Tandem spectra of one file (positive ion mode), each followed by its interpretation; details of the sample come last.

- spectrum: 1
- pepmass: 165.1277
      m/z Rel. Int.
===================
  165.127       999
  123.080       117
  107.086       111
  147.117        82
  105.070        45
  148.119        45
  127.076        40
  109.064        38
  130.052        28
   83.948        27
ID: Mass differences fit H2O to 147.117, C3H6 to 123.080, C4H8 to 109.064. Fragments: 147.117 C11H15+, 123.080 C8H11O+, 109.064 C7H9O+, 107.086 C8H11+, 105.070 C8H9+. C11H17O+; most likely C11H16O as [M+H]+. No structure assigned. RT = 4.9 min

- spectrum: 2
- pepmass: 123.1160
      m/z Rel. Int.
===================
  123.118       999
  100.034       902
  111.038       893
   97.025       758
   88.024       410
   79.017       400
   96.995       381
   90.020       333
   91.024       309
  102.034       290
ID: Ion formula probably C9H15+. This scan alone may not settle the call. Much of the strong signal is not assigned to this ion. RT = 6.4 min

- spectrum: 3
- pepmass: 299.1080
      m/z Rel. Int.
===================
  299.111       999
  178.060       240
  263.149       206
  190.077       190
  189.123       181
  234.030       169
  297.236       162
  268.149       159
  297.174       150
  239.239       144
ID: Ion formula probably C12H20NaO7+. Another ion of the same compound would help confirm this. RT = 5.6 min

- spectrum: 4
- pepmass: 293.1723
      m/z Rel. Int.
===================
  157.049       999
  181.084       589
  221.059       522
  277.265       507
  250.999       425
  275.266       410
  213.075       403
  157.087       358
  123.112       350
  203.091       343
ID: Ion formula probably C15H26NaO4+. Another ion of the same compound would help confirm this. Much of the strong signal is not assigned to this ion. RT = 5.3 min

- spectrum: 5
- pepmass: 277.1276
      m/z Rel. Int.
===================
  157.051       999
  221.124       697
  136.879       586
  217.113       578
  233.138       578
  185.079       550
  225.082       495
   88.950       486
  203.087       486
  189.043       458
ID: Mass differences fit CO2 to 233.138. Ion formula probably C12H21O7+. Much of the strong signal is not assigned to this ion. RT = 5.9 min

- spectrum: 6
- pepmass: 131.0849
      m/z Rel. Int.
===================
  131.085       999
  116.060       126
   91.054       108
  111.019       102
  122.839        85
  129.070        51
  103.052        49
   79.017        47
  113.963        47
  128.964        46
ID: Mass differences fit C2H4 to 103.052. Ion formula probably C10H11+. This scan alone may not settle the call. RT = 6.3 min

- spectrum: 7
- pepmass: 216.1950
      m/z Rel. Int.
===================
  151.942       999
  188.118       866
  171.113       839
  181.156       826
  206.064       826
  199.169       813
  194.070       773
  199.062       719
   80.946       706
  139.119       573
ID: Mass differences fit NH3 to 199.169. Ion formula probably C12H26NO2+. Another ion of the same compound would help confirm this. Much of the strong signal is not assigned to this ion. RT = 6.2 min

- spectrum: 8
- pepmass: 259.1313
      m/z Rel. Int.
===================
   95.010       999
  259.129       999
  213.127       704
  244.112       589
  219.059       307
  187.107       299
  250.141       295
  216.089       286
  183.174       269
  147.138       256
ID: Mass differences fit CH2O2 to 213.127. Small ions: 147.138 C8H19O2+. RT = 5.7 min

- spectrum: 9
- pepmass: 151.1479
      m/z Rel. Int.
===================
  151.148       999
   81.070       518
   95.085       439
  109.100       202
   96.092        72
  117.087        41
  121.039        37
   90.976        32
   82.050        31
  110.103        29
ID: Mass differences fit C3H6 to 109.100, C4H8 to 95.085. The ion is C11H19+. This scan alone may not settle the call. Estimated probability 0.96. RT = 5.4 min

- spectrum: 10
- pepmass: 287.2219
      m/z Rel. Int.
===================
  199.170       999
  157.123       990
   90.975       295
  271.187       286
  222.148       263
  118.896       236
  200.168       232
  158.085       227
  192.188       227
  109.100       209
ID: Main product ions: 199.170 C12H23O2+, 157.123 C9H17O2+, 109.100 C8H13+. Ion formula probably C16H31O4+. Estimated probability 0.68. RT = 7.2 min

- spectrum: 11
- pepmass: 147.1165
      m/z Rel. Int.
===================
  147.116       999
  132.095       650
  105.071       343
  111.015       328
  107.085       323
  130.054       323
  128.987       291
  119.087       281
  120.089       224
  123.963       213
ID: Ion formula probably C11H15+. Estimated probability 0.79. RT = 5.7 min

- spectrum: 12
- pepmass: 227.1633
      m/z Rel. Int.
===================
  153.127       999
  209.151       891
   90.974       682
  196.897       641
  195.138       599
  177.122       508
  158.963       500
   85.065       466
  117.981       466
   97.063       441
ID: Mass differences fit H2O to 209.151, CH4O to 195.138. Tentatively Methyl dihydrojasmonate, CCCCCC1C(=O)CCC1CC(=O)OC or a related isomer (C13H22O3, [M+H]+). Much of the strong signal is not assigned to this ion. RT = 6.7 min

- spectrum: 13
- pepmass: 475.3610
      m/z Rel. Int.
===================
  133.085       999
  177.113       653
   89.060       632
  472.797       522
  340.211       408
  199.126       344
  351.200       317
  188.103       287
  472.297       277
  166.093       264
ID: Small ions: 89.060 C4H9O2+. RT = 8.7 min

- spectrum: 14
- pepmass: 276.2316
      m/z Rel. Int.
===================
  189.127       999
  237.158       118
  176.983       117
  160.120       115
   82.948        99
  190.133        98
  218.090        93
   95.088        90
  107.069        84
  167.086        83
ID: Ion formula probably C18H30NO+. Estimated probability 0.57. RT = 7.2 min

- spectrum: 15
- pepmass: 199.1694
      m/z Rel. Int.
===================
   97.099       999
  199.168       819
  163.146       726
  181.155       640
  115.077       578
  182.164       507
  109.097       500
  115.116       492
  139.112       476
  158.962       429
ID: C12H23O2+; most likely C12H22O2 as [M+H]+. No structure assigned. Much of the strong signal is not assigned to this ion. RT = 6.2 min

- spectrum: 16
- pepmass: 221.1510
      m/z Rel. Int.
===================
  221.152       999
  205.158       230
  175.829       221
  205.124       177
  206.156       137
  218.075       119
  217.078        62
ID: The ion is C12H22NaO2+. Another ion of the same compound would help confirm this. RT = 6.2 min

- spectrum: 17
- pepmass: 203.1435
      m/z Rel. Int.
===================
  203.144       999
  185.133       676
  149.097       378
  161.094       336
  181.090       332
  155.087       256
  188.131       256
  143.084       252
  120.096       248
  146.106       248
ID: Mass differences fit H2O to 185.133. The ion is C14H19O+. Much of the strong signal is not assigned to this ion. RT = 7.4 min

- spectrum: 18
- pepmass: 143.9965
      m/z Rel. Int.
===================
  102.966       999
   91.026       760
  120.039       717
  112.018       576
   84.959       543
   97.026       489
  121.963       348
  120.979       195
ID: Likely inorganic or metal-containing ion. This scan alone may not settle the call. Estimated probability 0.60. RT = 6.8 min

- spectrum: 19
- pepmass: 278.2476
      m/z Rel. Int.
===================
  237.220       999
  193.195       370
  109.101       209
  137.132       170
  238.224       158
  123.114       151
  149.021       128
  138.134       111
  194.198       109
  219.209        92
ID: Main product ions: 237.220 C16H29O+, 219.209 C16H27+, 193.195 C14H25+, 137.132 C10H17+, 109.101 C8H13+. Ion formula probably C18H32NO+. Estimated probability 0.57. RT = 7.1 min

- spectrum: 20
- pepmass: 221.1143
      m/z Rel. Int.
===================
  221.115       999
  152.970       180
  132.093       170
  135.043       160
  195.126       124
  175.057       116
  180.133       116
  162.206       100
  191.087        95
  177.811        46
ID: Ion formula probably C11H18NaO3+. Another ion of the same compound would help confirm this. RT = 5.2 min

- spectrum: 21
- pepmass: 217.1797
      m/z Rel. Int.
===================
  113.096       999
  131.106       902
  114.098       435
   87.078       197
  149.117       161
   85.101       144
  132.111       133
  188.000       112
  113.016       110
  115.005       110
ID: Mass differences fit C5H8 to 149.117. C12H25O3+; most likely C12H24O3 as [M+H]+. No structure assigned. Estimated probability 0.77. RT = 5.5 min.
Candidates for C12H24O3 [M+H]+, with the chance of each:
- 5-hydroxypentyl heptanoate, CCCCCCC(=O)OCCCCCO (0.20)
- 2-hydroxypentyl heptanoate, CCCCCCC(=O)OCC(O)CCC (0.05)
- 2-hydroxypentan-3-yl heptanoate, CCCCCCC(=O)OC(CC)C(C)O (0.04)
- not listed (0.71)

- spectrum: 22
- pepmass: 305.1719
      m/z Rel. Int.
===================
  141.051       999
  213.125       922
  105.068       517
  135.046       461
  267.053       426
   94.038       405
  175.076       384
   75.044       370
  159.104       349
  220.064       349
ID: Small ions: 75.044 C3H7O2+. RT = 5.6 min

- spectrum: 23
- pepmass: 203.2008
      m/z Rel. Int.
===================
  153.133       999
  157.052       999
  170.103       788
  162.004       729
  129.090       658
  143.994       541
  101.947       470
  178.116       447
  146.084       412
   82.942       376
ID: Ion formula probably C12H27O2+. This scan alone may not settle the call. Much of the strong signal is not assigned to this ion. RT = 4.7 min

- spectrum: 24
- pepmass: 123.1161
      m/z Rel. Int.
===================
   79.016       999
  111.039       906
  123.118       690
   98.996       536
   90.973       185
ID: Ion formula probably C9H15+. May be an in-source fragment. Much of the strong signal is not assigned to this ion. RT = 7.1 min

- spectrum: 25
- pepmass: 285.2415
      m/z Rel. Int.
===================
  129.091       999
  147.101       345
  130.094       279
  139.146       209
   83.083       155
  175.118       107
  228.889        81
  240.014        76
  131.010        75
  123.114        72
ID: Ion formula probably C17H33O3+. Estimated probability 0.57. RT = 7.6 min.
Candidates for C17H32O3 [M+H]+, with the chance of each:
- CCC(=O)OCC(C)(C)OC(C)C1CCCC(C)(C)C1 (0.38)
- not listed (0.62)

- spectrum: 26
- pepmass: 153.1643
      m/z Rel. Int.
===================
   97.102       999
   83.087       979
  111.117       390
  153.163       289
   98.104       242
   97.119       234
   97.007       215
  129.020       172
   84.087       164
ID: Mass differences fit C3H6 to 111.117, C4H8 to 97.102. Ion formula probably C11H21+. RT = 5.9 min

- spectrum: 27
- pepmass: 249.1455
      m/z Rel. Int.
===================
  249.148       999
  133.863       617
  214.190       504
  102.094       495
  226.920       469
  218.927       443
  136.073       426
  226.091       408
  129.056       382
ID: Ion formula probably C13H22NaO3+. Another ion of the same compound would help confirm this. Much of the strong signal is not assigned to this ion. RT = 4.6 min

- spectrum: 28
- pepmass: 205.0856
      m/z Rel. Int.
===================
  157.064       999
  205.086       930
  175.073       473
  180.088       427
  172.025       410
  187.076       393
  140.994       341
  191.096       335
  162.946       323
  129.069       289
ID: The ion is C12H13O3+. Another ion of the same compound would help confirm this. RT = 7.3 min

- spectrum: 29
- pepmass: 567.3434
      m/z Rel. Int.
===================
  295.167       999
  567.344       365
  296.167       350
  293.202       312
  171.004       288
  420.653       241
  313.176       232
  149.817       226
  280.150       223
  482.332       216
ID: Ion formula probably C36H48NaO4+. Another ion of the same compound would help confirm this. Much of the strong signal is not assigned to this ion. RT = 6.5 min

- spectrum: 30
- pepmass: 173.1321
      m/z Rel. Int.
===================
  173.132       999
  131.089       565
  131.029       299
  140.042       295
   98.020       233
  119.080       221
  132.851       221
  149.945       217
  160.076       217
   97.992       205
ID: Ion formula probably C13H17+. This scan alone may not settle the call. Much of the strong signal is not assigned to this ion. RT = 6.0 min

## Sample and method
Organism listed for the study: Homo sapiens
Instrument: maXis
Preparation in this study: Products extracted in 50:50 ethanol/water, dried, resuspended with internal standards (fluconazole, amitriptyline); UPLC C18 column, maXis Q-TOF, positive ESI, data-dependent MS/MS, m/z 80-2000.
Material: personal beauty product
Method: UPLC-Q-TOF maXis positive mode
Dataset: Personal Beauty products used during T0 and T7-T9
